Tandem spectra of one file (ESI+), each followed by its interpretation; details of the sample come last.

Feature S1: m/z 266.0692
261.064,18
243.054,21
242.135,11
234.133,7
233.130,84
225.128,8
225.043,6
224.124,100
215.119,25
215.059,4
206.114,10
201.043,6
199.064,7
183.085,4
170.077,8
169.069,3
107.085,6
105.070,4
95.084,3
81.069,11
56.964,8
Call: Likely metal adduct ion. A better scan would help confirm this. Eluted at 295 s.

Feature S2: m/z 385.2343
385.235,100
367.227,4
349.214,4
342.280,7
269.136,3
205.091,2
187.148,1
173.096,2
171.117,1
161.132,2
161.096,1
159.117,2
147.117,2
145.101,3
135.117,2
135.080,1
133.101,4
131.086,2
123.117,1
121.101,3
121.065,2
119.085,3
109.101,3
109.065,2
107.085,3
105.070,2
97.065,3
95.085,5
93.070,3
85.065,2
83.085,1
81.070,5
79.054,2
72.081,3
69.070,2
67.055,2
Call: Mass differences fit 2 H2O to 349.214. Small ions: 171.117 C13H15+, 161.132 C12H17+, 159.117 C12H15+, 147.117 C11H15+, 145.101 C11H13+, 135.117 C10H15+, 135.080 C9H11O+, 131.086 C10H11+, 123.117 C9H15+, 121.065 C8H9O+, 119.085 C9H11+, 109.101 C8H13+, 107.085 C8H11+, 105.070 C8H9+, 97.065 C6H9O+, 95.085 C7H11+, 93.070 C7H9+, 85.065 C5H9O+, 83.085 C6H11+, 81.070 C6H9+, 79.054 C6H7+, 72.081 C4H10N+, 69.070 C5H9+, 67.055 C5H7+. Eluted at 295 s.

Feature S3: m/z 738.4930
362.240,11
361.237,100 [C22H33O4+]
344.230,4
343.227,45 [C22H31O3+]
325.215,6 [C22H29O2+]
315.231,20 [C21H31O2+]
297.220,22 [C21H29O+]
279.210,4 [C21H27+]
269.189,6 [C19H25O+]
Call: Tentative composition C44H68NO8+. This ion alone may not settle the call. Eluted at 297 s.

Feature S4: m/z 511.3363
511.339,26 [C27H47N2O7+ precursor]
493.328,10 [C27H45N2O6+ (loss of H2O)]
458.308,15
457.306,100 [C27H41N2O4+ (loss of 3 H2O)]
440.297,9
439.295,61 [C27H39N2O3+ (loss of H8O4)]
344.259,13 [C22H34NO2+ (loss of C5H13NO5)]
175.111,9 [C12H15O+]
171.116,9 [C13H15+]
165.091,12 [C10H13O2+]
163.075,8 [C10H11O2+]
159.116,8 [C12H15+]
151.076,11 [C9H11O2+]
150.091,70 [C9H12NO+]
147.080,10 [C10H11O+]
145.101,9 [C11H13+]
135.080,8 [C9H11O+]
133.101,13
133.086,9
124.087,11
121.101,10
119.085,11 [C9H11+]
109.101,18 [C8H13+]
107.085,12 [C8H11+]
105.070,10 [C8H9+]
95.085,17 [C7H11+]
93.070,13 [C7H9+]
89.060,19
83.086,8 [C6H11+]
81.070,30 [C6H9+]
81.034,9 [C5H5O+]
79.054,9 [C6H7+]
72.081,14 [C4H10N+]
70.065,15 [C4H8N+]
69.070,12 [C5H9+]
67.054,19 [C5H7+]
Call: Tentative composition C27H47N2O7+. Eluted at 298 s.

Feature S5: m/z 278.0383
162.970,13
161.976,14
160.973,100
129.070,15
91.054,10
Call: Likely inorganic or metal-containing ion. Eluted at 298 s.

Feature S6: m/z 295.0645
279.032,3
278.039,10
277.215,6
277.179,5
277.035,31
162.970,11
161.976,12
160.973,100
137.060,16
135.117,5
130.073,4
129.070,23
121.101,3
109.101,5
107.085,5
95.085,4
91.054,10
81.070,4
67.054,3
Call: Small ions: 129.070 C10H9+, 109.101 C8H13+, 107.085 C8H11+, 91.054 C7H7+. Eluted at 299 s.

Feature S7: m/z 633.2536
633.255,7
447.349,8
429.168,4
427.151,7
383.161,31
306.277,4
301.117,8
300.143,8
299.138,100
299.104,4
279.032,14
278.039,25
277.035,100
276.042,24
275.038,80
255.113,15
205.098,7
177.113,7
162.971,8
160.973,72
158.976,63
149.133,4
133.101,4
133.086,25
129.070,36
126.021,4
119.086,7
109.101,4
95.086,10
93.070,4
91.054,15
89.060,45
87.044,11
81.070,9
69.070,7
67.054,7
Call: Small ions: 129.070 C10H9+, 119.086 C9H11+, 95.086 C7H11+, 91.054 C7H7+, 89.060 C4H9O2+, 87.044 C4H7O2+, 81.070 C6H9+, 69.070 C5H9+, 67.054 C5H7+. Eluted at 300 s.

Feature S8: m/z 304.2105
227.164,17 [C13H23O3+ (loss of C2H7NO2)]
185.153,8 [C11H21O2+ (loss of C4H9NO3)]
173.132,5 [C13H17+ (loss of C2H13NO5)]
168.136,8
167.143,100 [C11H19O+ (loss of C4H11NO4)]
163.148,4 [C12H19+ (loss of C3H11NO5)]
161.132,9 [C12H17+ (loss of C3H13NO5)]
159.117,9 [C12H15+ (loss of C3H15NO5)]
158.976,11
151.112,5 [C10H15O+ (loss of C5H15NO4)]
149.132,18 [C11H17+ (loss of C4H13NO5)]
147.117,10 [C11H15+ (loss of C4H15NO5)]
145.101,5 [C11H13+ (loss of C4H17NO5)]
137.060,65 [C8H9O2+ (loss of C7H21NO3)]
135.117,10 [C10H15+ (loss of C5H15NO5)]
133.101,19
125.096,10 [C8H13O+ (loss of C7H17NO4)]
123.117,13 [C9H15+ (loss of C6H15NO5)]
121.101,20
119.085,13 [C9H11+ (loss of C6H19NO5)]
111.080,5 [C7H11O+ (loss of C8H19NO4)]
109.101,23 [C8H13+ (loss of C7H17NO5)]
107.085,21 [C8H11+ (loss of C7H19NO5)]
105.070,9 [C8H9+ (loss of C7H21NO5)]
97.101,6 [C7H13+]
95.085,23 [C7H11+]
93.070,18 [C7H9+]
91.054,4 [C7H7+]
83.086,8 [C6H11+]
81.070,25 [C6H9+]
79.054,4 [C6H7+]
71.049,4 [C4H7O+]
69.070,10 [C5H9+]
67.055,8 [C5H7+]
57.070,4
55.055,8 [C4H7+]
Call: C15H30NO5+; most likely C15H26O5 as [M+NH4]+. No structure assigned. Eluted at 300 s.

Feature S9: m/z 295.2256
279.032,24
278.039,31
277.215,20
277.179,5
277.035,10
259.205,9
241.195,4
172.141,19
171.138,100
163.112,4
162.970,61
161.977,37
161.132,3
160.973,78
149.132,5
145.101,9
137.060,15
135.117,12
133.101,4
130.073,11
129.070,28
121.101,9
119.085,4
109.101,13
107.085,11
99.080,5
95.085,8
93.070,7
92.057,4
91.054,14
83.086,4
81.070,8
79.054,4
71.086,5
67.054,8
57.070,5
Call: A weak lead: FA 18:3;O, C18H30O3, [M+H]+. Much of the strong signal is not assigned to this ion. Eluted at 300 s.

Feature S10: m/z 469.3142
416.326,13
415.321,16
397.315,19
339.123,100
321.112,36
289.085,15
215.070,18 [C13H11O3+]
185.132,13 [C14H17+]
175.110,13
173.133,14 [C13H17+]
171.117,16 [C13H15+]
161.132,20 [C12H17+]
159.117,26 [C12H15+]
157.101,16 [C12H13+]
147.117,25 [C11H15+]
145.101,25 [C11H13+]
137.060,73 [C8H9O2+]
135.117,25 [C10H15+]
135.080,14 [C9H11O+]
133.101,35
131.085,21 [C10H11+]
121.101,27
119.085,29 [C9H11+]
109.101,26 [C8H13+]
107.085,33 [C8H11+]
105.070,26 [C8H9+]
99.080,40 [C6H11O+]
95.085,45 [C7H11+]
93.070,30 [C7H9+]
91.054,15 [C7H7+]
85.065,21 [C5H9O+]
83.086,15 [C6H11+]
81.070,62 [C6H9+]
79.054,17 [C6H7+]
69.070,19 [C5H9+]
67.054,24 [C5H7+]
Call: Tentative composition C26H45O7+. This ion alone may not settle the call. Eluted at 300 s.

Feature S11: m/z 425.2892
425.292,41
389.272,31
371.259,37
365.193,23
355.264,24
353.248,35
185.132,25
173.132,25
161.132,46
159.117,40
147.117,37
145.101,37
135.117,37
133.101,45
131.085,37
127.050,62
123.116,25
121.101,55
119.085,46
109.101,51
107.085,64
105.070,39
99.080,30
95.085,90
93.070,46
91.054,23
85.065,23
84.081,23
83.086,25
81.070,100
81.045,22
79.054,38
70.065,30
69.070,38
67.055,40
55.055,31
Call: Mass differences fit 3 H2O to 371.259. Small ions: 173.132 C13H17+, 161.132 C12H17+, 159.117 C12H15+, 147.117 C11H15+, 145.101 C11H13+, 135.117 C10H15+, 131.085 C10H11+, 127.050 C5H7N2O2+, 123.116 C9H15+, 119.085 C9H11+, 109.101 C8H13+, 107.085 C8H11+, 105.070 C8H9+, 99.080 C6H11O+, 95.085 C7H11+, 93.070 C7H9+, 91.054 C7H7+, 85.065 C5H9O+, 84.081 C5H10N+, 83.086 C6H11+, 81.070 C6H9+, 81.045 C4H5N2+, 79.054 C6H7+, 70.065 C4H8N+, 69.070 C5H9+, 67.055 C5H7+, 55.055 C4H7+. Eluted at 301 s.

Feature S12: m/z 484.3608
447.347,9
431.319,30
414.309,11
413.306,100 [C27H41O3+ (loss of H9NO3)]
395.299,8
227.180,9 [C17H23+]
213.164,11 [C16H21+]
187.149,8 [C14H19+]
185.132,10 [C14H17+]
173.133,10 [C13H17+]
171.117,11 [C13H15+]
161.133,11 [C12H17+]
159.117,18 [C12H15+]
157.101,9 [C12H13+]
147.117,12 [C11H15+]
145.101,19 [C11H13+]
135.117,14 [C10H15+]
135.081,8 [C9H11O+]
133.101,18
133.086,7
131.085,11 [C10H11+]
121.101,15
119.085,17 [C9H11+]
109.101,16 [C8H13+]
107.085,18 [C8H11+]
105.070,14 [C8H9+]
99.080,11 [C6H11O+]
95.085,31 [C7H11+]
93.070,16 [C7H9+]
89.060,15
85.065,9 [C5H9O+]
83.085,9 [C6H11+]
81.070,27 [C6H9+]
79.054,10 [C6H7+]
69.070,14 [C5H9+]
67.054,12 [C5H7+]
Call: C27H50NO6+; most likely C27H46O6 as [M+NH4]+. No structure assigned. Class: Steroids and steroid derivatives. Eluted at 301 s.
Structure candidates for C27H46O6 [M+NH4]+, most likely first: CC(CCC(O)C(C)C(=O)O)C1CCC2C3C(O)CC4CC(O)CCC4(C)C3CC(O)C12C, p=0.16; CC(CCCC(CO)C(=O)O)C1CCC2C3C(O)CC4CC(O)CCC4(C)C3CC(O)C12C, p=0.15; CC(CC(O)CC(C)C1CCC2C3C(O)CC4CC(O)CCC4(C)C3CC(O)C12C)C(=O)O, p=0.09; CC(CCCC(C)C1CCC2C3C(O)C(O)C4CC(O)CCC4(C)C3CC(O)C12C)C(=O)O, p=0.04; CC(CCC(O)C(C)C1CCC2C3C(O)CC4CC(O)CCC4(C)C3CC(O)C12C)C(=O)O, p=0.03; other, p=0.53

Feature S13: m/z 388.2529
371.222,15
370.241,7
369.242,17
351.232,8
187.112,7 [C13H15O+]
177.112,16 [C8H17O4+ (*CCOCCOCCOCCO)]
173.132,8 [C13H17+]
173.096,25 [C12H13O+]
161.132,6 [C12H17+]
161.097,7 [C11H13O+]
159.117,11 [C12H15+]
149.132,8 [C11H17+]
148.084,7
147.117,11 [C11H15+]
147.080,40 [C10H11O+]
145.101,12 [C11H13+]
135.117,11 [C10H15+]
133.101,14
133.086,64
131.085,7 [C10H11+]
121.101,17
121.065,18 [C8H9O+]
119.086,12 [C9H11+]
109.101,14 [C8H13+]
107.085,16 [C8H11+]
105.070,10 [C8H9+]
97.065,8 [C6H9O+]
95.085,27 [C7H11+]
93.070,16 [C7H9+]
91.054,8 [C7H7+]
89.060,100 [C4H9O2+ (*CCOCCO)]
83.086,8 [C6H11+]
81.070,23 [C6H9+]
79.054,7 [C6H7+]
69.070,8 [C5H9+]
67.054,8 [C5H7+]
Call: [M+NH4]+ of C16H34O9, probably Octaethylene glycol, OCCOCCOCCOCCOCCOCCOCCOCCO. Eluted at 301 s.
Structure candidates for C16H34O9 [M+NH4]+, most likely first: Octaethylene glycol, OCCOCCOCCOCCOCCOCCOCCOCCO, p=0.79; other, p=0.21

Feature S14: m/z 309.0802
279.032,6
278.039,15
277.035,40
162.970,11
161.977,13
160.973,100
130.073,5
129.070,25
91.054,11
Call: Small ions: 129.070 C10H9+, 91.054 C7H7+. Eluted at 303 s.

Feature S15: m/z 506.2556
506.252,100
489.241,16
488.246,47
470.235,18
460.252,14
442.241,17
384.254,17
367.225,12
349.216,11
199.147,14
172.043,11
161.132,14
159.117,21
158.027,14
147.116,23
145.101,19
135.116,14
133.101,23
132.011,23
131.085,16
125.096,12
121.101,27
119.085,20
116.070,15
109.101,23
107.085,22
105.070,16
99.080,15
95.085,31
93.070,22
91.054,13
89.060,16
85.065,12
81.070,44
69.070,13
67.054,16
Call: Mass differences fit H2O to 488.246, 2 H2O to 470.235, CH2O2 to 460.252, CH2O2 + H2O to 442.241. Formula candidates: C27H40NO6S+ (score 0.86, explains 96%). Under C27H40NO6S+: assigned ions: 488.246 C27H38NO5S+, 470.235 C27H36NO4S+, 460.252 C26H38NO4S+, 442.241 C26H36NO3S+, 384.254 C24H34NO3+, 367.225 C24H31O3+, 349.216 C24H29O2+, 199.147 C15H19+, 172.043 C7H10NO2S+, 161.132 C12H17+, 159.117 C12H15+, 158.027 C6H8NO2S+, 147.116 C11H15+, 145.101 C11H13+, 135.116 C10H15+, 132.011 C4H6NO2S+, 131.085 C10H11+, 125.096 C8H13O+, 119.085 C9H11+, 116.070 C5H10NO2+, 109.101 C8H13+, 107.085 C8H11+, 105.070 C8H9+, 99.080 C6H11O+, 95.085 C7H11+, 93.070 C7H9+, 91.054 C7H7+, 85.065 C5H9O+, 81.070 C6H9+, 69.070 C5H9+, 67.054 C5H7+. Eluted at 303 s.

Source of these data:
Organism: Homo sapiens
MS platform: Q Exactive
Study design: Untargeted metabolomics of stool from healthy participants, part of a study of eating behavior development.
Material: stool
Clinical group: healthy
Method: C18 RP-UHPLC, Q Exactive, positive mode
Extract: ethanol-water (9:1)
Title: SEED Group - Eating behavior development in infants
